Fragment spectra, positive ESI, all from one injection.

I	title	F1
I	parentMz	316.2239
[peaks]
297.1564: 100, 86.0969: 93 (C5H12N+), 227.1756: 80 (C12H23N2O2+), 199.1800: 71 (C11H23N2O+), 89.0606: 51, 103.0395: 49 (C4H7O3+), 133.0866: 33, 203.1409: 32 (C12H17N3+•), 177.1104: 24, 298.1551: 23
191.0935: 21, 251.1469: 19, 283.1729: 18, 116.0709: 15 (C5H10NO2+), 279.1439: 14, 228.1850: 11, 269.1619: 10 (C14H23NO4+•), 195.1273: 10, 201.1266: 10, 200.1829: 9
147.0654: 9 (C6H11O4+), 131.0716: 8
Interpretation: Likely formula C15H29N3O4 ([M+H]+, ion C15H30N3O4+). This scan alone may not settle the call. (p = 0.75). Elutes at 2.4 min.
Ranked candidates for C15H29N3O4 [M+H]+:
  0.16 Leu-Leu-Ala, CC(C)CC(N)C(=O)NC(CC(C)C)C(=O)NC(C)C(=O)O
  0.09 Ile-Leu-Ala, CCC(C)C(N)C(=O)NC(CC(C)C)C(=O)NC(C)C(=O)O
  0.06 Leu-Ile-Ala, CCC(C)C(NC(=O)C(N)CC(C)C)C(=O)NC(C)C(=O)O
  0.06 Ile-Ile-Ala, CCC(C)C(N)C(=O)NC(C(=O)NC(C)C(=O)O)C(C)CC
  0.03 Leu-Ala-Leu, CC(C)CC(N)C(=O)NC(C)C(=O)NC(CC(C)C)C(=O)O
  0.60 something else

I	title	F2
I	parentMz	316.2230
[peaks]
227.1764: 100 (C12H23N2O2+), 86.0967: 77 (C5H12N+), 199.1813: 53 (C11H23N2O+), 203.1357: 28, 116.0695: 17, 173.1320: 13 (C13H17+), 228.1814: 11, 147.0651: 10 (C6H11O4+), 307.6647: 9, 132.1019: 9 (C6H14NO2+)
297.1680: 9, 103.0365: 8, 87.0933: 8, 314.1779: 7, 84.0798: 6, 154.0504: 6 (C7H8NO3+), 280.1544: 6, 143.1212: 6, 314.2244: 6, 117.0759: 6
279.1481: 6, 86.0621: 5
Interpretation: Tentative composition C15H30N3O4+. (p = 0.69). Elutes at 2.4 min.
Ranked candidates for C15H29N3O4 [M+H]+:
  0.15 Leu-Leu-Ala, CC(C)CC(N)C(=O)NC(CC(C)C)C(=O)NC(C)C(=O)O
  0.09 Ile-Ile-Ala, CCC(C)C(N)C(=O)NC(C(=O)NC(C)C(=O)O)C(C)CC
  0.07 Ile-Leu-Ala, CCC(C)C(N)C(=O)NC(CC(C)C)C(=O)NC(C)C(=O)O
  0.05 Leu-Ile-Ala, CCC(C)C(NC(=O)C(N)CC(C)C)C(=O)NC(C)C(=O)O
  0.03 Ile-Ala-Ile, CCC(C)C(N)C(=O)NC(C)C(=O)NC(C(=O)O)C(C)CC
  0.61 something else

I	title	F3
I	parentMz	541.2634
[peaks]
541.2627: 100 (C23H37N6O9+ precursor), 169.1339: 24 (C9H17N2O+), 369.1758: 21 (C16H25N4O6+), 426.2045: 14, 173.0939: 13, 427.1978: 13, 252.0955: 12, 224.1029: 12 (C10H14N3O3+), 270.1107: 12, 197.1287: 11 (C10H17N2O2+)
369.2119: 11, 370.1798: 11, 341.1796: 9, 383.1880: 9 (C12H27N6O8+), 254.1450: 8 (C7H20N5O5+), 539.2287: 8, 408.1873: 8 (C18H26N5O6+), 278.0809: 6 (C17H12NO3+), 136.0727: 5 (C3H10N3O3+), 250.1225: 5 (C17H16NO+)
538.2407: 5, 217.1052: 5 (C6H13N6O3+)
Interpretation: Likely formula C23H36N6O9 ([M+H]+, ion C23H37N6O9+). This scan alone may not settle the call. (p = 0.85). Elutes at 2.4 min.

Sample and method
Organism: Homo sapiens
MS platform: maXis impact HD
Method: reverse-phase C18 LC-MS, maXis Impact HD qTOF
Material: stool (fecal swab)
Extract: 90% ethanol-water
Dataset: American Gut Phase 1 - Metabolomics
